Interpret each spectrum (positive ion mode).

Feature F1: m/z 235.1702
* 235.1693	999 [C15H23O2+ precursor]
* 179.1063	275 [C11H15O2+]
* 91.0545	238 [C7H7+]
* 95.0858	172 [C7H11+]
* 113.9639	169
* 161.0602	166
* 147.1168	158 [C11H15+]
* 130.0499	158
* 81.0701	151 [C6H9+]
* 121.1011	149 [C9H13+]
-> C15H23O2+; most likely C15H22O2 as [M+H]+. No structure assigned. Confidence 0.70. Observed at 525 s.
Possible structures (probability): 7-methylidene-10-oxo-4-propan-2-ylundec-5-enoic acid, C=C(C=CC(CCC(=O)O)C(C)C)CCC(C)=O as [M+H-H2O]+ (7%); Polygodial, CC1(C)CCCC2(C)C(C=O)C(C=O)=CCC12 as [M+H]+ (6%); something else (87%)

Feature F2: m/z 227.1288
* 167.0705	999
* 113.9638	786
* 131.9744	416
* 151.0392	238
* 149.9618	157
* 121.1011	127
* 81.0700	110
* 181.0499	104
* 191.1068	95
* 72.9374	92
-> Ion formula probably C12H19O4+. This scan alone may not settle the call. Some main peaks are unassigned, so the spectrum may be mixed. Observed at 527 s.

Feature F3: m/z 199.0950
* 140.0469	999 [C7H8O3+•]
* 126.9720	517
* 144.9826	360
* 135.0805	339 [C9H11O+]
* 95.0492	314 [C6H7O+]
* 155.0704	308 [C8H11O3+]
* 74.0967	290
* 123.0441	211 [C7H7O2+]
* 181.0857	210 [C10H13O3+]
* 93.0700	191 [C7H9+]
-> C10H15O4+; most likely C10H14O4 as [M+H]+. No structure assigned. Confidence 0.77. Observed at 529 s.

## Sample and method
Organism or sample type: Homo sapiens
Mass spectrometer: Q Exactive
This injection: method: C18 positive ESI, Q Exactive; clinical group: healthy; extract: methanol; material: urine
Study: Amerindians UrbanizationGradient
Keywords: feces, urine, skin, urban
